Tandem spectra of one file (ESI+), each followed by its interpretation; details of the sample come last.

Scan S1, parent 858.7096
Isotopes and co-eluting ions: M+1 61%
109.1018 3
121.0990 2
135.1217 4
147.1171 7 C11H15+
149.1372 3
161.1293 5
175.1478 4 C13H19+
229.2084 3
238.1580 3
243.2151 3
257.2209 3
261.2553 5
391.2701 6 C20H39O7+
397.3811 100 C29H49+
398.3872 23
399.3877 4
505.3094 4
580.0073 4
What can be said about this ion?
Tentatively Sitoindoside II, CCCCCCCCC=CCCCCCCCC(=O)OCC1OC(OC2CCC3(C)C(=CCC4C3CCC3(C)C(C(C)CCC(CC)C(C)C)CCC43)C2)C(O)C(O)C1O or a related isomer (C53H92O7, [M+NH4]+). Retention time: 6.3 min. CE 20.
Structure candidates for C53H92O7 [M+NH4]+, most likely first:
- Sitoindoside II, CCCCCCCCC=CCCCCCCCC(=O)OCC1OC(OC2CCC3(C)C(=CCC4C3CCC3(C)C(C(C)CCC(CC)C(C)C)CCC43)C2)C(O)C(O)C1O 0.53
- something else 0.47

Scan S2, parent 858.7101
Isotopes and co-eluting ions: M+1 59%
111.1165 4 C8H15+
135.1191 5
147.1214 8
149.1340 3
161.1361 14
163.1496 3
175.1453 5
185.1345 2
201.1637 2
203.1836 4
257.2337 3
261.2551 3
341.2601 3
391.2747 3
397.3824 100 C29H49+
398.3828 39
399.3896 4
427.2993 3
What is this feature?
[M+NH4]+ of C53H92O7: Sitoindoside II, CCCCCCCCC=CCCCCCCCC(=O)OCC1OC(OC2CCC3(C)C(=CCC4C3CCC3(C)C(C(C)CCC(CC)C(C)C)CCC43)C2)C(O)C(O)C1O, or an isomer much like it. This scan alone may not settle the call. Retention time: 6.3 min. CE 20.
Structure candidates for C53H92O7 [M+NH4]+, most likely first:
- Sitoindoside II, CCCCCCCCC=CCCCCCCCC(=O)OCC1OC(OC2CCC3(C)C(=CCC4C3CCC3(C)C(C(C)CCC(CC)C(C)C)CCC43)C2)C(O)C(O)C1O 0.37
- something else 0.63

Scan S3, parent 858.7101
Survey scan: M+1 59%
123.1063 2
125.1266 2
135.1148 4
147.1195 4
161.1286 5
184.0755 3
189.1570 4
201.1696 2
203.1800 3
243.2095 5 C18H27+
261.2535 2
301.2815 4
391.2795 5
397.3801 100 C29H49+
398.3832 24
409.2783 2
427.3080 5
What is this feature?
Likely formula C53H92O7 ([M+NH4]+, ion C53H96NO7+). Retention time: 6.3 min. CE 20.
Structure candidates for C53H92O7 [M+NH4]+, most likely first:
- Sitoindoside II, CCCCCCCCC=CCCCCCCCC(=O)OCC1OC(OC2CCC3(C)C(=CCC4C3CCC3(C)C(C(C)CCC(CC)C(C)C)CCC43)C2)C(O)C(O)C1O 0.30
- CCCCCCCCCC=CCCCCCCCC(=O)OCC1OC(OC2CCC3(C)C(=CCC4C3CCC3(C)C(C(C)CCC(C)C(C)C)CCC43)C2)C(O)C(O)C1O 0.05
- something else 0.65

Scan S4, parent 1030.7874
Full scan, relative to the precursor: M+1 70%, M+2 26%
159.1143 9
169.1219 8 C10H17O2+
173.1344 7
239.2397 31
240.2372 7
333.2391 6
335.2563 100 C21H35O3+
336.2659 13 C21H36O3+•
337.2729 14 C21H37O3+
383.2780 26 C22H39O5+
401.2824 25 C29H37O+
401.2966 11
579.3798 12 C32H53NO8+•
595.4734 32 C39H63O4+
613.4739 32 C38H63NO5+•
614.4776 20 C38H64NO5+
615.4319 11 C33H61NO9+•
1030.7847 64 C61H108NO11+ precursor
Which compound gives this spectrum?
Ion formula probably C61H108NO11+. Another ion of the same compound would help confirm this. Retention time: 6.3 min. CE 20.

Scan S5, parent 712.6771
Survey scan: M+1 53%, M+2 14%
200.1728 11
264.2684 33 C18H34N+
264.2833 6
265.2574 16
282.2706 34
282.2862 40
300.2883 29 C18H38NO2+
301.3015 5
412.4169 4 C26H54NO2+
485.4340 5
599.4922 6
676.6560 19 C44H86NO3+ (loss of 2 H2O)
677.6495 15
694.6685 100 C44H88NO4+ (loss of H2O)
695.6651 40
695.7031 14
696.6602 9
712.6826 53 C44H90NO5+ precursor
Identity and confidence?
Likely formula C44H89NO5 ([M+H]+, ion C44H90NO5+). This scan alone may not settle the call. Retention time: 6.3 min. CE 20.

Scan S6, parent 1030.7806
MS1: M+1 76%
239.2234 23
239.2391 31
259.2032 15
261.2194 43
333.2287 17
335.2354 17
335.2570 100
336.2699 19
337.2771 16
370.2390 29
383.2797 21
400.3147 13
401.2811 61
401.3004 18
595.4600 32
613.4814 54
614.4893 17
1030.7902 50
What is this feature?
No confident formula. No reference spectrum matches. Retention time: 6.3 min. CE 20.

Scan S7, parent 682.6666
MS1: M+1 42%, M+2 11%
135.1141 18
264.2722 32
265.2505 22
282.2809 45 C18H36NO+
283.2668 5
300.2885 59 C18H38NO2+
301.2794 5
301.2955 4
318.2949 8
382.3358 6
382.3990 23
646.6344 11
647.6440 11
664.6583 100 C43H86NO3+ (loss of H2O)
665.6621 52
666.6329 4
666.6742 12
682.6667 43 C43H88NO4+ precursor
What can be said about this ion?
Ion formula probably C43H88NO4+. This scan alone may not settle the call. Retention time: 6.4 min. CE 20.

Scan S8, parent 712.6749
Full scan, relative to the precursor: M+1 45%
252.2679 5 C17H34N+
264.2680 36 C18H34N+
265.2578 9
265.2666 4
266.2594 4
282.2778 83 C18H36NO+
283.2748 19
300.2880 20 C18H38NO2+
599.4979 5
658.6331 4 C40H84NO5+ (loss of C4H6)
661.6434 6
676.6622 12 C44H86NO3+ (loss of 2 H2O)
677.6503 14
694.6667 100 C44H88NO4+ (loss of H2O)
694.6997 19
695.6715 41
696.6880 5
712.6698 38
Annotation?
Likely formula C44H89NO5 ([M+H]+, ion C44H90NO5+). Retention time: 6.4 min. CE 20.

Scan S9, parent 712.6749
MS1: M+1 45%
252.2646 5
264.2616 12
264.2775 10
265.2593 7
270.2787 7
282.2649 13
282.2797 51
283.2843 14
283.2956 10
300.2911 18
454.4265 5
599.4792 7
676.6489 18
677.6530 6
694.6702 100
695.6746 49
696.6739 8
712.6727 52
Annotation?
Candidate ion formulas, none certain: C44H90NO5+ (score 0.28, explains 48%). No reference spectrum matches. Retention time: 6.4 min. CE 20.

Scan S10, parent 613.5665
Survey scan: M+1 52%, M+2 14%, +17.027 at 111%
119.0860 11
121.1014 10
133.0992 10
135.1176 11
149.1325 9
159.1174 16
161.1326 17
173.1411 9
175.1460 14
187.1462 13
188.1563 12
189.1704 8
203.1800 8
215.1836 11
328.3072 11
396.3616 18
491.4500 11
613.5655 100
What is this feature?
Low-mass fragments fit 161.1326 C12H17+, 159.1174 C12H15+, 149.1325 C11H17+, 135.1176 C10H15+, 121.1014 C9H13+, 119.0860 C9H11+. Candidate ion formulas, none certain: C40H73N2O2+ (score 0.10, explains 62%). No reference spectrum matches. Retention time: 6.4 min. CE 20.

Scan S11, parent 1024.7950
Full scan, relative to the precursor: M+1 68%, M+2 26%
141.0202 3
159.0296 3
237.2205 5 C16H29O+
239.2374 40 C16H31O+
240.2401 7
263.2401 3
313.2654 14
313.2774 13 C22H35N+•
314.2746 5
337.2734 18 C21H37O3+
397.2439 5 C18H37O9+
397.2614 8
415.2666 100 C22H39O7+
416.2688 27
417.2714 5
575.5048 15 C37H67O4+
576.5139 8
1024.8014 13 C59H110NO12+ precursor
Annotation?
Tentatively CCCCCC=CCC=CCCCCCCCC(=O)OCC(COC1OC(C(=O)O)C(O)C(O)C1OC(=O)CCCCCCCCCCCCCCC)OC(=O)CCCCCCCCCCCCCCC or a related isomer (C59H106O12, [M+NH4]+). Retention time: 6.4 min. CE 20.
Structure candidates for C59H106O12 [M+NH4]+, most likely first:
- CCCCCC=CCC=CCCCCCCCC(=O)OCC(COC1OC(C(=O)O)C(O)C(O)C1OC(=O)CCCCCCCCCCCCCCC)OC(=O)CCCCCCCCCCCCCCC 0.50
- CCCCCC=CCC=CCCCCCCCC(=O)OC(COC(=O)CCCCCCCCCCCCCCC)COC1OC(C(=O)O)C(O)C(O)C1OC(=O)CCCCCCCCCCCCCCC (in silico) 0.03
- something else 0.47

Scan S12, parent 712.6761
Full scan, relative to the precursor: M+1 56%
264.2722 47
265.2715 11
282.2788 65 C18H36NO+
283.2837 17
300.2924 23
599.5227 15
600.5031 12
601.4871 22
659.6418 10
676.6365 15
676.6635 15 C44H86NO3+ (loss of 2 H2O)
677.6763 11
694.6447 70
694.6719 100 C44H88NO4+ (loss of H2O)
695.6548 34 C44H87O5+ (loss of NH3)
695.6961 16
696.6589 10
696.6949 14
Which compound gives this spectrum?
Tentatively the lipid Cer 44:0;O4 (C44H89NO5, [M+H]+). Retention time: 6.4 min. CE 20.

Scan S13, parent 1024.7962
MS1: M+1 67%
177.1477 4 C9H21O3+
237.2180 4
239.2371 18 C16H31O+
240.2462 5
264.2335 14 C17H30NO+
313.2715 17
314.2702 7 C18H36NO3+
337.2775 6
367.2139 12
397.2541 17 C29H33O+
415.2238 24
415.2690 100 C22H39O7+
416.2715 18
575.4973 9
576.5059 7
752.1442 5
1009.7705 7
1024.7899 10
Identity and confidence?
Likely formula C59H106O12 ([M+NH4]+, ion C59H110NO12+). Class: Organooxygen compounds. This scan alone may not settle the call. Retention time: 6.5 min. CE 20.
Structure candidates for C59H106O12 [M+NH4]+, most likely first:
- CCCCCC=CCC=CCCCCCCCC(=O)OCC(COC1OC(C(=O)O)C(O)C(O)C1OC(=O)CCCCCCCCCCCCCCC)OC(=O)CCCCCCCCCCCCCCC 0.30
- something else 0.70

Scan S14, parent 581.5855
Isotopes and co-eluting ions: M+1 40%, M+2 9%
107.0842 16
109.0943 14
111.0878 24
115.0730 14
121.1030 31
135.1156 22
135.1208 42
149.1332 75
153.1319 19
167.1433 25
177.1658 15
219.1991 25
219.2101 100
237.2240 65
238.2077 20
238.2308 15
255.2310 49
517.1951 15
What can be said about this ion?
Low-mass fragments fit 149.1332 C11H17+. No confident formula. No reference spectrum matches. Retention time: 6.5 min. CE 20.

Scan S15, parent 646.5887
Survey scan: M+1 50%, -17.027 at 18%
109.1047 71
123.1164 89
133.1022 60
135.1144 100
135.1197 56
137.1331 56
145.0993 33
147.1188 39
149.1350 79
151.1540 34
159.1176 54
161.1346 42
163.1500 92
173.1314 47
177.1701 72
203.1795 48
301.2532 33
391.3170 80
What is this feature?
Low-mass fragments fit 159.1176 C12H15+, 137.1331 C10H17+, 133.1022 C10H13+, 123.1164 C9H15+. No confident formula. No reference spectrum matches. Retention time: 6.5 min. CE 20.

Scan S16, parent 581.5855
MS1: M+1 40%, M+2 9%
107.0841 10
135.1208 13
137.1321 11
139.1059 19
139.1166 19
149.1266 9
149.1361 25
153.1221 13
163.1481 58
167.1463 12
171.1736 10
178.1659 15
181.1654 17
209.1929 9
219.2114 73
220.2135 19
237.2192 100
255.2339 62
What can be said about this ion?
Low-mass fragments fit 163.1481 C12H19+, 137.1321 C10H17+. No confident formula. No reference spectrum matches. Retention time: 6.5 min. CE 20.

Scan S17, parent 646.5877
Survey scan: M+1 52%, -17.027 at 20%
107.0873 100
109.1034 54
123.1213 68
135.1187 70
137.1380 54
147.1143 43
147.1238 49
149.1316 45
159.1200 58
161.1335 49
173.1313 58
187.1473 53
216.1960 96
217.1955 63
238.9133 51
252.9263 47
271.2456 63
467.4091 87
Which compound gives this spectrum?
Low-mass fragments fit 161.1335 C12H17+, 147.1238 C5H15N4O+. No confident formula. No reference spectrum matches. Retention time: 6.5 min. CE 20.

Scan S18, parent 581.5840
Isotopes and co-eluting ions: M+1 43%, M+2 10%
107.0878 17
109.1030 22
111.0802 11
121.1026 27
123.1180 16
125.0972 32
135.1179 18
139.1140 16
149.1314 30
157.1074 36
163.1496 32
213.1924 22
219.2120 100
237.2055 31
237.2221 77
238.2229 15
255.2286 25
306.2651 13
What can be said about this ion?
Low-mass fragments fit 135.1179 C10H15+, 125.0972 C8H13O+, 123.1180 C9H15+. No confident formula. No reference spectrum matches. Retention time: 6.5 min. CE 20.

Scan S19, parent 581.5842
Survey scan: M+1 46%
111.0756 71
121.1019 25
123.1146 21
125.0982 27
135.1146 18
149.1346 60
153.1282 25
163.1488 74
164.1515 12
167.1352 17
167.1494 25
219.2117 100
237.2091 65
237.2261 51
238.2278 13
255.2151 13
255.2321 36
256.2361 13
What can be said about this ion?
Low-mass fragments fit 163.1488 C12H19+, 153.1282 C10H17O+, 121.1019 C9H13+. No confident formula. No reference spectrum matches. Retention time: 6.6 min. CE 20.

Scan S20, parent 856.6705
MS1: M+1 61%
109.1049 3
145.0410 3
184.0791 11
217.1953 3
246.7489 2
283.2668 2
308.2744 3
337.2734 4 C21H37O3+
361.3847 2
422.8360 3
715.6396 90
715.6688 91
716.5690 5
716.6622 100
716.8121 3
717.6680 26
720.6290 3
856.6656 3
Annotation?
Ion formula C49H95NO8P+; adduct and structure open. This scan alone may not settle the call. Retention time: 6.6 min. CE 20.

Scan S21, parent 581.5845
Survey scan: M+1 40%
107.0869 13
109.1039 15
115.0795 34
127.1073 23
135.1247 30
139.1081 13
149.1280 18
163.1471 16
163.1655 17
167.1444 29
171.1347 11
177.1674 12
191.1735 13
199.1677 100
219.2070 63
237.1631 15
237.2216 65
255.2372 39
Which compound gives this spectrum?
Low-mass fragments fit 149.1280 C6H17N2O2+. No confident formula. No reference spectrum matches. Retention time: 6.6 min. CE 20.

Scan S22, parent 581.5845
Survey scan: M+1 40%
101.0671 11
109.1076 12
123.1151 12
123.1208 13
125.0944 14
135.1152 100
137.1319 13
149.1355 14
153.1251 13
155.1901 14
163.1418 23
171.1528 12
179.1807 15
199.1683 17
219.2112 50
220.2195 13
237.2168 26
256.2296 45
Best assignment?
Low-mass fragments fit 137.1319 C10H17+. No confident formula. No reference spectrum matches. Retention time: 6.6 min. CE 20.

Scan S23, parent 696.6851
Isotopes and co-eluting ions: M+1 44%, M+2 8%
109.1046 6
264.2640 23
264.2878 4
265.2791 4
282.2813 40
283.2751 6
300.2864 15
318.2937 6
396.4182 9 C26H54NO+
397.3893 15
659.6154 13
660.6806 10
678.6729 100 C44H88NO3+ (loss of H2O)
679.6649 22 C44H87O4+ (loss of NH3)
679.7002 5
680.6707 5
680.7072 5
696.6928 31 C44H90NO4+ precursor
What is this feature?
Tentatively the lipid Cer 44:0;O3 (C44H89NO4, [M+H]+). Retention time: 6.6 min. CE 20.

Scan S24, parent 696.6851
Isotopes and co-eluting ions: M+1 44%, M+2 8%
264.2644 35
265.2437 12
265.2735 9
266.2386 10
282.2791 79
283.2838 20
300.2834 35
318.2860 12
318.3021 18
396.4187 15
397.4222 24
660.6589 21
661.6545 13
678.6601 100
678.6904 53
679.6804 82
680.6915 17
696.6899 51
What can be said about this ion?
Ion formula C44H90NO4+; adduct and structure open. Retention time: 6.6 min. CE 20.

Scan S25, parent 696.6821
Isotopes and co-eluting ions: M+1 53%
252.2645 6
257.2248 5 C19H29+
264.2615 36
264.2736 30
265.2563 15
282.2611 6
282.2823 32
283.2720 4
300.2876 34 C18H38NO2+
318.3025 15 C18H40NO3+
396.4148 7
630.6536 5 C43H84NO+ (loss of CH6O3)
660.6536 13
661.6662 9
678.6756 100 C44H88NO3+ (loss of H2O)
679.6525 17
679.6812 61
680.6813 5
What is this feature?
Probably Cer 44:0;O3, C44H89NO4, as [M+H]+. This scan alone may not settle the call. Retention time: 6.6 min. CE 20.

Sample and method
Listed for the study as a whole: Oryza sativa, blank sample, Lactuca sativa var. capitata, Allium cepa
Acquired on: Waters Xevo G2 Q-Tof
This injection: tissue: vegetative shoot apex, leaf; organism: Ananas comosus
Study: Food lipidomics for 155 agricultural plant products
